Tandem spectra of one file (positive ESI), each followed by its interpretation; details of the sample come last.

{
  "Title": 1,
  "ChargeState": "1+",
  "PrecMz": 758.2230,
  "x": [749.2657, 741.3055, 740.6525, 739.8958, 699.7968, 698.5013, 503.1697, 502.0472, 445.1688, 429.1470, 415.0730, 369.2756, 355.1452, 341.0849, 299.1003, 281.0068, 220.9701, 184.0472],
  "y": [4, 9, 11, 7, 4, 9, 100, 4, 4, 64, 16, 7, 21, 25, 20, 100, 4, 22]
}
Reads as siloxane background ion. A better scan would help confirm this. Retention 1955 s.

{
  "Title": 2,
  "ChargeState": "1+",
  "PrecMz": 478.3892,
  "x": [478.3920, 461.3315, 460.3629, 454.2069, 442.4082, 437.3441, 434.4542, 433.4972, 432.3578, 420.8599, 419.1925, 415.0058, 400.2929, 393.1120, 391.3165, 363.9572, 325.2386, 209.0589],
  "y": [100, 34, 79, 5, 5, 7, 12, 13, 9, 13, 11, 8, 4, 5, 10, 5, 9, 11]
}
Ion formula probably C29H52NO4+. A better scan would help confirm this. Some main peaks are unassigned, so the spectrum may be mixed. Retention 1947 s.

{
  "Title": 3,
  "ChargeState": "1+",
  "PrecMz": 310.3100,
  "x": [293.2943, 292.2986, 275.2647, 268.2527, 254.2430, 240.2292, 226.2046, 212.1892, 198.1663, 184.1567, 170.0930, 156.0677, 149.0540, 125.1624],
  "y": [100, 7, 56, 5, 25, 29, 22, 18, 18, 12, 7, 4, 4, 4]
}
Ion formula probably C20H40NO+. A better scan would help confirm this. Some main peaks are unassigned, so the spectrum may be mixed. Retention 1963 s.

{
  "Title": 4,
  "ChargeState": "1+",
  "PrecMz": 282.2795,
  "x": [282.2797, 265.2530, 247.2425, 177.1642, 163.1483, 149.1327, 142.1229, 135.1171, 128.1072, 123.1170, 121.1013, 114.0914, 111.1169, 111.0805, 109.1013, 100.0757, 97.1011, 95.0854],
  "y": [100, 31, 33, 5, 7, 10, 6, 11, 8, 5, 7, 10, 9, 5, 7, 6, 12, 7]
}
A weak lead: FA 18:1 amide, C18H35NO, [M+H]+. Retention 1934 s.
Annotated peaks: m/z 282.2797 C18H36NO+ precursor | m/z 265.2530 C18H33O+ loss of NH3 | m/z 247.2425 C18H31+ loss of H2O + NH3 | m/z 149.1327 C11H17+ | m/z 142.1229 C8H16NO+ | m/z 135.1171 C10H15+ | m/z 128.1072 C7H14NO+ | m/z 123.1170 C9H15+ | m/z 121.1013 C9H13+ | m/z 114.0914 C6H12NO+ | m/z 111.1169 C8H15+ | m/z 111.0805 C7H11O+ | m/z 109.1013 C8H13+ | m/z 100.0757 C5H10NO+ | m/z 97.1011 C7H13+ | m/z 95.0854 C7H11+

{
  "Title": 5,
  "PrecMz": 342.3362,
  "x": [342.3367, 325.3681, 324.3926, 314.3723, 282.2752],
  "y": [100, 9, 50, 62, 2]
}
Ion formula C21H44NO2+; adduct and structure open. A better scan would help confirm this. Some main peaks are unassigned, so the spectrum may be mixed. Retention 1933 s.

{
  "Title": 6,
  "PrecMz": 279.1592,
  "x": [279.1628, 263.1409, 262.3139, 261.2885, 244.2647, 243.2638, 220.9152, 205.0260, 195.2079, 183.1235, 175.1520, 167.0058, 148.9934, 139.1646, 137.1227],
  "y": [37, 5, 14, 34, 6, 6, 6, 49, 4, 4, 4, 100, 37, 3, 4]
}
Ion formula C16H23O4+; adduct and structure open. A better scan would help confirm this. Some main peaks are unassigned, so the spectrum may be mixed. Retention 1924 s.

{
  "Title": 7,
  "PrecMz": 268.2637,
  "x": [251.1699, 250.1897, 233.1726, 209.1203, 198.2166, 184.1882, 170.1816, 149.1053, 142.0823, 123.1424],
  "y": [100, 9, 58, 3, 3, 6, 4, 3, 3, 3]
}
Ion formula C17H34NO+; adduct and structure open. A better scan would help confirm this. Some main peaks are unassigned, so the spectrum may be mixed. Retention 1959 s.

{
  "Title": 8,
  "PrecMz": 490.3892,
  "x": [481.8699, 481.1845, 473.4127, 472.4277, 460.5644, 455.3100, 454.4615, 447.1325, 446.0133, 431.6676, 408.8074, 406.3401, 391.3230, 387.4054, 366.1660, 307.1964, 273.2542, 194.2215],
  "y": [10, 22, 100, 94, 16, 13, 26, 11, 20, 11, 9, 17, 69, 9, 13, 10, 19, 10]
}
Ion formula probably C30H52NO4+. Retention 1948 s.

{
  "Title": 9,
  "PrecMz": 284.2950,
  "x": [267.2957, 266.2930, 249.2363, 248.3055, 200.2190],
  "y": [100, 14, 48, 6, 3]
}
Ion formula probably C18H38NO+. Retention 1919 s.

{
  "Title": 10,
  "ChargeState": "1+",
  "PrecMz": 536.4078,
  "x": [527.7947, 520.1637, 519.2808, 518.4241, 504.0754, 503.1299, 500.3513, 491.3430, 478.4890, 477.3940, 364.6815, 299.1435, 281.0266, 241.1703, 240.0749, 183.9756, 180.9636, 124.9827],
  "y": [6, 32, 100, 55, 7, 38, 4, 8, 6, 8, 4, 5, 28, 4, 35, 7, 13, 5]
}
Ion formula C28H59NO6P+; adduct and structure open. A better scan would help confirm this. Retention 1930 s.

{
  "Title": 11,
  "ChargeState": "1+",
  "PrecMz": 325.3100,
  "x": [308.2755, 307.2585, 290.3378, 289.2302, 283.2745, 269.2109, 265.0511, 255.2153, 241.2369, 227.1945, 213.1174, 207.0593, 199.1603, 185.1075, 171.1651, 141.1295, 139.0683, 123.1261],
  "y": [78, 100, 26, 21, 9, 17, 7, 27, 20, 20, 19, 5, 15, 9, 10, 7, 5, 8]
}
Ion formula C21H41O2+; adduct and structure open. A better scan would help confirm this. Some main peaks are unassigned, so the spectrum may be mixed. Retention 1943 s.

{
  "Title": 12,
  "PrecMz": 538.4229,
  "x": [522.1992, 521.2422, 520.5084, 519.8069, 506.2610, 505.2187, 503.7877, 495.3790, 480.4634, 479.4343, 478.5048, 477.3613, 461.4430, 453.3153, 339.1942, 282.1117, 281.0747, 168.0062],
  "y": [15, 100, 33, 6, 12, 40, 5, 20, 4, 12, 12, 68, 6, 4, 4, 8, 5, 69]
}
Ion formula C28H61NO6P+; adduct and structure open. A better scan would help confirm this. Retention 1953 s.

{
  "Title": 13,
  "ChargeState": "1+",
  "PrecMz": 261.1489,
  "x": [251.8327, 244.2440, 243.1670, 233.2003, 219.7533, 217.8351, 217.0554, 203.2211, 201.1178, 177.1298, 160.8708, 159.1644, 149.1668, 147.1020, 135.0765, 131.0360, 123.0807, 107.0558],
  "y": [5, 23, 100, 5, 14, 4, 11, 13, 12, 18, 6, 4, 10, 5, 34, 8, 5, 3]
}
Ion formula C16H21O3+; adduct and structure open. A better scan would help confirm this. Some main peaks are unassigned, so the spectrum may be mixed. Retention 1941 s.

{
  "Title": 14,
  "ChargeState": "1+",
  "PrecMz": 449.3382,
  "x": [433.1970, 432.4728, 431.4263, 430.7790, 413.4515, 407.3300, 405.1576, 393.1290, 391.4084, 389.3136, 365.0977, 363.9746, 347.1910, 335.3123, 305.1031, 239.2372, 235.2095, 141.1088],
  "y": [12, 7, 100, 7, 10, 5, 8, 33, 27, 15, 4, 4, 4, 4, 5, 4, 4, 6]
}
Ion formula probably C26H45N2O4+. A better scan would help confirm this. Some main peaks are unassigned, so the spectrum may be mixed. Retention 1923 s.

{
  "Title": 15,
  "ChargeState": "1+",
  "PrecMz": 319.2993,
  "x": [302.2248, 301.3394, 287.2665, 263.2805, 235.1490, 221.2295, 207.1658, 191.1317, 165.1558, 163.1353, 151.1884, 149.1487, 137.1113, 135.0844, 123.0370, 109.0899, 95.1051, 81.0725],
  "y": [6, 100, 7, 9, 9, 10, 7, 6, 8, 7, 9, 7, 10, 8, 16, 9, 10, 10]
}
Ion formula C22H39O+; adduct and structure open. A better scan would help confirm this. Some main peaks are unassigned, so the spectrum may be mixed. Retention 1914 s.

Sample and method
Sample origin: Homo sapiens
Mass spectrometer: LTQ Orbitrap Velos
Study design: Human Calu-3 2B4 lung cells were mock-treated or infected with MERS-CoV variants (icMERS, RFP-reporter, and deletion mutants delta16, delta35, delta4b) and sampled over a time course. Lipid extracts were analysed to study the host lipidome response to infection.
Material: Calu-3 2B4 cells
Time: 12 hours
Treatment: icMERS-CoV infection
Method: lipidomics, positive mode
Dataset: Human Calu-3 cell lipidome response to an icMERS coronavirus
